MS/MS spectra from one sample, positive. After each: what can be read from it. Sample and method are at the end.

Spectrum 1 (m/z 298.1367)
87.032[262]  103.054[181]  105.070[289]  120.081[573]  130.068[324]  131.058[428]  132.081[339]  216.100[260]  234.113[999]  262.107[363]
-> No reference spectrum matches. No confident formula. Fragments with one fitting formula: 132.081 C9H10N+, 120.081 C8H10N+, 105.070 C8H9+, 103.054 C8H7+. Observed at 86 s.

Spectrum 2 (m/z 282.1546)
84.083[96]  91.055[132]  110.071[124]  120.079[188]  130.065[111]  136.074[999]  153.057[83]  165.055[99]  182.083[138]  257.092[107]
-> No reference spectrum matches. No confident formula. Fragments with one fitting formula: 110.071 C5H8N3+, 91.055 C7H7+. Observed at 90 s.

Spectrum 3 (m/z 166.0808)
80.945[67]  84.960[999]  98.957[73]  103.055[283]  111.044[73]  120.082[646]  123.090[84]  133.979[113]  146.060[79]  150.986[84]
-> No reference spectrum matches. No confident formula. Observed at 113 s.

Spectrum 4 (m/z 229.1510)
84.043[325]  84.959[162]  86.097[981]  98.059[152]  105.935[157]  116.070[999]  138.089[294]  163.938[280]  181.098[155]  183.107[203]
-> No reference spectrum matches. No confident formula. Fragments with one fitting formula: 86.097 C5H12N+. Observed at 124 s.

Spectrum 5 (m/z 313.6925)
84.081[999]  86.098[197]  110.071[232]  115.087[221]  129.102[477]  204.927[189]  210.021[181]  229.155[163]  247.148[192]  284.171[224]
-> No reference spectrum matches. No confident formula. Fragments with one fitting formula: 110.071 C5H8N3+, 84.081 C5H10N+. Observed at 131 s.

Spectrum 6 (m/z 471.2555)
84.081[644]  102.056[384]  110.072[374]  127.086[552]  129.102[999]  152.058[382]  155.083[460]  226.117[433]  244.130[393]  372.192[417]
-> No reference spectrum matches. No confident formula. Fragments with one fitting formula: 102.056 C4H8NO2+, 84.081 C5H10N+. Observed at 133 s.

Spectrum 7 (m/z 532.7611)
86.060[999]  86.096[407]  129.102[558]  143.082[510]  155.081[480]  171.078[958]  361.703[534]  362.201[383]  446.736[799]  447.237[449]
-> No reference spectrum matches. No confident formula. Fragments with one fitting formula: 129.102 C6H13N2O+, 86.096 C5H12N+, 86.060 C4H8NO+. Observed at 136 s.

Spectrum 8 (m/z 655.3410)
86.060[275] [C4H8NO+]  127.088[205]  155.083[274]  171.077[257] [C7H11N2O3+]  189.087[240] [C7H13N2O4+]  260.124[343]  315.167[351]  357.176[759]  485.236[999]  486.242[223]
-> Best ion formula, uncertain: C28H47N8O10+. Observed at 141 s.

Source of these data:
Acquired on: maXis
Sample: method: polar C18 reverse phase, positive ESI, maXis Q-ToF; run type: medium control; time: 72 h anaerobic incubation; extract: methanol; strain: Prevotella oralis HGA0225; medium: fecal culture medium with bile salts
Title: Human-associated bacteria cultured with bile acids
